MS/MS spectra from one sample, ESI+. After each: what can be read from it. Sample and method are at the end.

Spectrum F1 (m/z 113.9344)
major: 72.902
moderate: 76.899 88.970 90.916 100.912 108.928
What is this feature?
Reads as inorganic or metal-containing ion. Eluted at 749 s.

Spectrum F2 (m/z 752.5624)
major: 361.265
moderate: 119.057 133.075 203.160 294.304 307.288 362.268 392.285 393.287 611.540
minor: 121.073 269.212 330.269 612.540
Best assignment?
Tentatively the lipid PE O-38:5 (C43H78NO7P, [M+H]+). A better scan would help confirm this. Eluted at 729 s.
Assigned peaks: 611.540: C41H71O3+

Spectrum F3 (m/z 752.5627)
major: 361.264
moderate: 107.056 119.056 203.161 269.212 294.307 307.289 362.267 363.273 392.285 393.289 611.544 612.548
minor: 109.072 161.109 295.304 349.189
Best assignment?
Best ion formula, uncertain: C43H79NO7P+. A better scan would help confirm this. Eluted at 726 s.
Assigned peaks: 269.212: C16H29O3+ | 612.548: C37H75NO3P+

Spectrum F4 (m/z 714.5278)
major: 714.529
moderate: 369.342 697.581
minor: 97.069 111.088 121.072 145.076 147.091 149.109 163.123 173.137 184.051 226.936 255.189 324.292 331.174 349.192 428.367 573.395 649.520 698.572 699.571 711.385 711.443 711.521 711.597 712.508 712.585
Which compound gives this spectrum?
Fragments with one fitting formula: 163.123 C10H15N2+, 147.091 C9H11N2+, 145.076 C9H9N2+. Eluted at 687 s.

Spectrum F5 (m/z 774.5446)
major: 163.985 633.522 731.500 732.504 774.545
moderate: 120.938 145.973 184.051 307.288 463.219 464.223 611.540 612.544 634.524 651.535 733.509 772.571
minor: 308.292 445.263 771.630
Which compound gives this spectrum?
Tentatively the lipid PE O-38:5 (C43H78NO7P, [M+Na]+). Another ion of the same compound would help confirm this. Eluted at 729 s.
Assigned peaks: 611.540: C41H71O3+ | 731.500: C41H73NaO7P+ (C2H5N lost) | 774.545: C43H78NNaO7P+ (precursor)

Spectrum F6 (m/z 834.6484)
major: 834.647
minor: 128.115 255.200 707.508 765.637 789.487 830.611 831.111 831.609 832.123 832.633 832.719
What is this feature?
Best ion formula, uncertain: C47H89NNaO9+. Another ion of the same compound would help confirm this. Eluted at 673 s.

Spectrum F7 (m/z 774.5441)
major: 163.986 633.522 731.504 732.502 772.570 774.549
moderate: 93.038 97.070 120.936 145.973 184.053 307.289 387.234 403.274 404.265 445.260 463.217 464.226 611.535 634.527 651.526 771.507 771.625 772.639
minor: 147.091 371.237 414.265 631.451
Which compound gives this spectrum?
Mass differences fit C2H8NO4P to 633.522. Fragments with one fitting formula: 147.091 C9H11N2+. Eluted at 681 s.

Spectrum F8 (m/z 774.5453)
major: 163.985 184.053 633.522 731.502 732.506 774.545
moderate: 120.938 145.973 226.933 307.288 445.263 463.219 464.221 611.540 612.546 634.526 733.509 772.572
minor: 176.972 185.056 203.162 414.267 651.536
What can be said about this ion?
Best ion formula, uncertain: C43H78NNaO7P+. Another ion of the same compound would help confirm this. Eluted at 731 s.
Assigned peaks: 611.540: C41H71O3+ | 633.522: C41H70NaO3+ | 774.545: C43H78NNaO7P+ (precursor)

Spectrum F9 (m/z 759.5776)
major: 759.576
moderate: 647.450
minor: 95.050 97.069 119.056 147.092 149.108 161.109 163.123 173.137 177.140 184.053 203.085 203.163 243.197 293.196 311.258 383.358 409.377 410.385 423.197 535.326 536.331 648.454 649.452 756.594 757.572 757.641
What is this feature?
Fragments with one fitting formula: 163.123 C10H15N2+, 149.108 C9H13N2+, 147.092 C9H11N2+. Eluted at 719 s.

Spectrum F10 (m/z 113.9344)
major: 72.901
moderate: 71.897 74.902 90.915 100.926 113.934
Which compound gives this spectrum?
Reads as inorganic or metal-containing ion. Eluted at 751 s.

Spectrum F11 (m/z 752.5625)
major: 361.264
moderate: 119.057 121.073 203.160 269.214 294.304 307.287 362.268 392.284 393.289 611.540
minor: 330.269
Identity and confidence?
Tentatively the lipid PE O-38:5 (C43H78NO7P, [M+H]+). A better scan would help confirm this. Eluted at 730 s.
Assigned peaks: 611.540: C41H71O3+

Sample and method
Organism or sample type: Sarcophyton glaucum
Mass spectrometer: maXis
Extract: dichloromethane-methanol (1:1)
Latitude and longitude as deposited: 7.31 N, 134.52 E
Strain: S. glaucum clade F
Method: C18 reverse phase, ESI positive, maXis
Material: soft coral crude extract
Setting: KB Channel
Data set: Sarcophyton coral samples from Palau
